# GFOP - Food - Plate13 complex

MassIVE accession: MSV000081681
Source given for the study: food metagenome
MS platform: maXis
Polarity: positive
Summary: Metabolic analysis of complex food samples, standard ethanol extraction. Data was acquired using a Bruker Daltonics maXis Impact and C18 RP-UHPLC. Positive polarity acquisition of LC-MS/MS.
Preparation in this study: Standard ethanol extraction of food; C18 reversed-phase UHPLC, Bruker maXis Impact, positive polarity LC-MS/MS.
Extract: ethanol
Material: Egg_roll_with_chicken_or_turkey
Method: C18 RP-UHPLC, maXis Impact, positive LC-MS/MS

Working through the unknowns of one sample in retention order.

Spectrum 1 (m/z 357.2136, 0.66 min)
70.0672   8;
86.0968   5 = C5H12N+;
98.9757   3;
127.0401   5;
130.0483   18;
134.0949   3;
145.0523   3;
147.0757   60 = C5H11N2O3+;
148.0801   4;
183.1498   6 = C10H19N2O+;
185.1617   5;
193.0957   7;
211.1444   4 = C11H19N2O2+;
227.1016   11 = C10H15N2O4+;
244.0818   4;
244.1289   100 = C10H18N3O4+;
245.1316   12;
246.1383   3;
357.2151   3 = C16H29N4O5+ precursor
Interpretation: [M+H]+ of C16H28N4O5; a weak lead is Ile-Pro-Gln, CCC(C)C(N)C(=O)N1CCCC1C(=O)NC(CCC(N)=O)C(=O)O or something close to it.
Chance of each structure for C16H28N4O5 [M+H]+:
  Ile-Pro-Gln, CCC(C)C(N)C(=O)N1CCCC1C(=O)NC(CCC(N)=O)C(=O)O 0.38
  Leu-Pro-Gln, CC(C)CC(N)C(=O)N1CCCC1C(=O)NC(CCC(N)=O)C(=O)O 0.20
  other 0.42

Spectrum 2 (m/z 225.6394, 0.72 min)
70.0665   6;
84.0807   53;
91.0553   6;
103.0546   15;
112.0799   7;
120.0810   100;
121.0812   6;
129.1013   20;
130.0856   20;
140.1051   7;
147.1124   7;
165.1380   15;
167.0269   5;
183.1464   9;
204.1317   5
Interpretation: Unknown.

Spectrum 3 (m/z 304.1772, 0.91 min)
91.0559   7;
98.0569   6;
120.0802   17 = C8H10N+;
130.0635   6;
172.1133   9;
175.0857   13 = C10H11N2O+;
200.1055   13 = C11H12N4+•;
217.1338   32 = C13H17N2O+ (C2H5N3O lost);
218.1392   8;
245.1290   100 = C14H17N2O2+ (CH5N3 lost);
246.1323   16;
287.1404   4;
304.1772   19 = C15H22N5O2+ precursor
Interpretation: [M+H]+ of C15H21N5O2; probably N=C(N)NCCCC1NC(=O)C(Cc2ccccc2)NC1=O or a near isomer. Class: Carboxylic acids and derivatives.
Chance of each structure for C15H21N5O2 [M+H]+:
  N=C(N)NCCCC1NC(=O)C(Cc2ccccc2)NC1=O 0.79
  other 0.21

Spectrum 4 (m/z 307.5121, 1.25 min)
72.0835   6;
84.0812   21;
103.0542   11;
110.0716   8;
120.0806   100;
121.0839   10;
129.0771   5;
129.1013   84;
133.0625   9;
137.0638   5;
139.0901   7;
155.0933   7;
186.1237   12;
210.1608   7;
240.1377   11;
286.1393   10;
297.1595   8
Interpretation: Small ions: 103.0542 C8H7+, 84.0812 C5H10N+. Often a marker: 84.0812 (lysine or pipecolate immonium); isomers are possible.

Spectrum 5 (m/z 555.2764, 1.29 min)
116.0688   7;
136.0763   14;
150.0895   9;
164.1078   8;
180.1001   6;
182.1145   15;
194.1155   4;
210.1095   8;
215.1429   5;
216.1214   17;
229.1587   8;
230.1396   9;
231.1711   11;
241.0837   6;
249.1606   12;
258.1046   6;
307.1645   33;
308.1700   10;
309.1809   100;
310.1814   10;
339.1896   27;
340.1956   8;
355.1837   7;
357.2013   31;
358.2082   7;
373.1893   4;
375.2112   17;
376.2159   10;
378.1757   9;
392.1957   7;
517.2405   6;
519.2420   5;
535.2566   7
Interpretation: Losses from the precursor: C6H12O6 to 375.2112, C12H20O10 to 231.1711. Small ions: 164.1078 C10H14NO+, 136.0763 C8H10NO+.

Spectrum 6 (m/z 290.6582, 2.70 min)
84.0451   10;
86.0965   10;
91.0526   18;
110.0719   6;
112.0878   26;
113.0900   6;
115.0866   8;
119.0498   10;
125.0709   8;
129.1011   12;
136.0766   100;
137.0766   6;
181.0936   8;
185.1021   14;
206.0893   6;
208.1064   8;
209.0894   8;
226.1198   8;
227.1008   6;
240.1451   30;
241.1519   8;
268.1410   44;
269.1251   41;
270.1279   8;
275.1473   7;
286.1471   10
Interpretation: Small ions: 86.0965 C5H12N+, 84.0451 C4H6NO+.

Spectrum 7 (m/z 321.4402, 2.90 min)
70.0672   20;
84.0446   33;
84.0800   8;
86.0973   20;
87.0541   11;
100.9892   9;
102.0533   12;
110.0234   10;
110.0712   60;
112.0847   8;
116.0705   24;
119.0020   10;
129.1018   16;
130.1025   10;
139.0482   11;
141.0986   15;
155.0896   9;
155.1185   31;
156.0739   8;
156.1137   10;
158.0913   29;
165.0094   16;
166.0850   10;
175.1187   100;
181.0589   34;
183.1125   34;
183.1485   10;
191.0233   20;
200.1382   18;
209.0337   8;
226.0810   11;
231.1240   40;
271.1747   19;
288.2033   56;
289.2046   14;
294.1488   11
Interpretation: Small ions: 116.0705 C5H10NO2+, 110.0234 C5H4NO2+, 86.0973 C5H12N+, 84.0800 C5H10N+, 84.0446 C4H6NO+. Often a marker: 86.0973 (leucine or isoleucine immonium), 84.0446 (glutamate or glutamine fragment); isomers are possible.

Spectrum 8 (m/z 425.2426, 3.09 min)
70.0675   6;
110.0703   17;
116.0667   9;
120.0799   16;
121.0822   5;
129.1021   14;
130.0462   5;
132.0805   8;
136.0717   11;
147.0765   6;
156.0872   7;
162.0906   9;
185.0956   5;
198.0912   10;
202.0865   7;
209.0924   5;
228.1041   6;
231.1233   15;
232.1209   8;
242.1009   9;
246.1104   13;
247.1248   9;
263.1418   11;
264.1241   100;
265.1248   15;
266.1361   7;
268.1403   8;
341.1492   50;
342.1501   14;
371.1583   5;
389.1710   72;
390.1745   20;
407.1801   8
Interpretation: Small ions: 132.0805 C9H10N+, 120.0799 C8H10N+, 110.0703 C5H8N3+. Often a marker: 120.0799 (phenylalanine immonium), 110.0703 (histidine immonium); isomers are possible.

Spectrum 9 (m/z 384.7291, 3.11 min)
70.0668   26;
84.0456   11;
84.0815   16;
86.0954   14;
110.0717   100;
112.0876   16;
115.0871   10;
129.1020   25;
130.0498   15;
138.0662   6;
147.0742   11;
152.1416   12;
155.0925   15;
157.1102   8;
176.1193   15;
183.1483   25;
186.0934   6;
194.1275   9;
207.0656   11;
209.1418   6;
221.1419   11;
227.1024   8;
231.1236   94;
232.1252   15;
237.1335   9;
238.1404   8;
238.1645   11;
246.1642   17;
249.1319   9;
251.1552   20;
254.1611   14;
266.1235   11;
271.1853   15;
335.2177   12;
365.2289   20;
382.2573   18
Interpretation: Small ions: 130.0498 C5H8NO3+, 115.0871 C5H11N2O+, 86.0954 C5H12N+, 84.0815 C5H10N+. Often a marker: 84.0815 (lysine or pipecolate immonium); isomers are possible.

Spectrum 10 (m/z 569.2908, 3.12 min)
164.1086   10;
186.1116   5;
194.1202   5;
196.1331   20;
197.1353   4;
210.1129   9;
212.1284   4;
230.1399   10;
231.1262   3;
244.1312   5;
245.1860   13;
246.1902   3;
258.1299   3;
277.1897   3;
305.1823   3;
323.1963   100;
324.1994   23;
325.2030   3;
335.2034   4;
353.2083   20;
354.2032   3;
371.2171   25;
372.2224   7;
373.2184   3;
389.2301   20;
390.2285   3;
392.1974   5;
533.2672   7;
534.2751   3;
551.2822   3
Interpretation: Losses from the precursor: C12H20O10 to 245.1860.

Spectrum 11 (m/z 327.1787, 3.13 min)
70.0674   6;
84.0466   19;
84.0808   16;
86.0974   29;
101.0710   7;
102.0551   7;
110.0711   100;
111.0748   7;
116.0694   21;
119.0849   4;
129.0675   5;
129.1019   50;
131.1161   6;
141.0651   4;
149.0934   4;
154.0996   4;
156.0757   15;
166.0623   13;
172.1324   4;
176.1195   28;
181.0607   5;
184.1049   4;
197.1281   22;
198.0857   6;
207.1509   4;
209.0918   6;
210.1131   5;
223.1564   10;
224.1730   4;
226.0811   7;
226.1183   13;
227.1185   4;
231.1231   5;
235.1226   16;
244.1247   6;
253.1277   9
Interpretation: Small ions: 156.0757 C6H10N3O2+, 102.0551 C4H8NO2+, 101.0710 C4H9N2O+, 84.0808 C5H10N+. Often a marker: 84.0808 (lysine or pipecolate immonium); isomers are possible.

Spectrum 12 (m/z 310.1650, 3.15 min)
70.0664   8;
84.0451   7 = C4H6NO+;
84.0805   2;
86.0981   2;
110.0714   31;
112.0880   3;
119.0484   4 = C8H7O+;
120.0513   2;
129.1026   5;
130.0486   3;
147.0433   10 = C9H7O2+ coumaroyl acylium;
152.1456   3;
157.1066   3;
161.0587   2;
162.1028   3;
175.0387   22;
176.0414   4;
176.1178   5;
183.1507   3;
194.1304   4;
195.1138   4;
207.0656   31 = C11H11O4+;
208.0701   4;
221.1394   5 = C10H21O5+ (C6H3N lost);
226.1584   3;
231.1234   26 = C11H19O5+ (C5H5N lost);
232.1250   4;
236.0707   4;
237.1318   3;
238.1645   5;
246.1649   3;
251.0912   100 = C13H15O5+ (C3H9N lost);
252.0957   8;
253.0967   2;
254.1573   4;
271.1870   6
Interpretation: [M]+ of C16H24NO5, probably Sinapine, COc1cc(C=CC(=O)OCC[N+](C)(C)C)cc(OC)c1O. Class: Cinnamic acids and derivatives.
Chance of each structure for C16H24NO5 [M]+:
  Sinapine, COc1cc(C=CC(=O)OCC[N+](C)(C)C)cc(OC)c1O 0.89
  other 0.11

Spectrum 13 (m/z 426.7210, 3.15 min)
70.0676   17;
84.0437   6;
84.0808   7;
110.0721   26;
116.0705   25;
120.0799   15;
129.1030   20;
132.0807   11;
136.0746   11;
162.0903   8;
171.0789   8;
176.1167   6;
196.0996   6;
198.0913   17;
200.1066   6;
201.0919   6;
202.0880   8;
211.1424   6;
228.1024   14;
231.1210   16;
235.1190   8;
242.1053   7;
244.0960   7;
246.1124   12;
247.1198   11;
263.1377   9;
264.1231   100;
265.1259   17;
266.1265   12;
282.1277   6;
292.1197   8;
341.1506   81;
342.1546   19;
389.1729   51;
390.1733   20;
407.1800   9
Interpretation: Small ions: 132.0807 C9H10N+, 129.1030 C6H13N2O+, 120.0799 C8H10N+, 116.0705 C5H10NO2+, 84.0808 C5H10N+, 84.0437 C4H6NO+. Often a marker: 120.0799 (phenylalanine immonium); isomers are possible.

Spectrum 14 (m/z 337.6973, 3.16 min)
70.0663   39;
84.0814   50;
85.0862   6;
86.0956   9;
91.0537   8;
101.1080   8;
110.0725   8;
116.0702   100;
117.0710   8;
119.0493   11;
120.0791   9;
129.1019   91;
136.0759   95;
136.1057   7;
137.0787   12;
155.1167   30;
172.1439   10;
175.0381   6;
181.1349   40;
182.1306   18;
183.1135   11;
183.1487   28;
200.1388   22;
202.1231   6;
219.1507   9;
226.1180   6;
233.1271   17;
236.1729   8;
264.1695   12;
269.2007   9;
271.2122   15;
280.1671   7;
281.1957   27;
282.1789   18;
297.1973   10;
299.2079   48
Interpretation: Small ions: 136.0759 C8H10NO+, 116.0702 C5H10NO2+, 101.1080 C5H13N2+, 91.0537 C7H7+, 86.0956 C5H12N+, 84.0814 C5H10N+. Often a marker: 136.0759 (tyrosine immonium), 84.0814 (lysine or pipecolate immonium); isomers are possible.

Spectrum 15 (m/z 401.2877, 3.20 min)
70.0653   3;
86.0967   10 = C5H12N+;
112.0867   5 = C5H10N3+;
113.0708   3;
115.0865   6 = C5H11N2O+;
129.1037   3;
131.1175   3;
156.1136   6 = C7H14N3O+;
158.0910   4;
175.1190   20 = C6H15N4O2+;
183.1484   2;
185.1035   8 = C7H13N4O2+;
208.1430   2;
211.1454   4;
225.1718   3;
228.1698   4 = C11H22N3O2+;
229.1546   8 = C11H21N2O3+;
253.1655   27 = C12H21N4O2+;
254.1668   3;
270.1914   6 = C12H24N5O2+;
271.1767   36 = C12H23N4O3+;
272.1775   5;
288.2031   100 = C12H26N5O3+;
289.2051   14;
342.2372   2;
384.2647   2;
401.2876   52 = C18H37N6O4+ precursor
Interpretation: [M+H]+ of C18H36N6O4; probably leucylisoleucylarginine, CCC(C)C(NC(=O)C(N)CC(C)C)C(=O)NC(CCCN=C(N)N)C(=O)O or a near isomer. Class: Polypeptides.

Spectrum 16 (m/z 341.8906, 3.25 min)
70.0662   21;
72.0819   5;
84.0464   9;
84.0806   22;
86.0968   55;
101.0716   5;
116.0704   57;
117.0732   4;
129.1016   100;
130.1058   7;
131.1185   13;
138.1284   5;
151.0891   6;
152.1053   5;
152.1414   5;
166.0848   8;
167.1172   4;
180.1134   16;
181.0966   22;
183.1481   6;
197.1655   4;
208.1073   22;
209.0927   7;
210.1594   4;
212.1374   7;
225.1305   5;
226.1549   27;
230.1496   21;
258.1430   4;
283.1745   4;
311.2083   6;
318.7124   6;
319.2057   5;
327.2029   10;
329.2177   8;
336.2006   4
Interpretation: Small ions: 131.1185 C6H15N2O+, 116.0704 C5H10NO2+, 86.0968 C5H12N+, 84.0806 C5H10N+. Often a marker: 86.0968 (leucine or isoleucine immonium), 84.0806 (lysine or pipecolate immonium); isomers are possible.
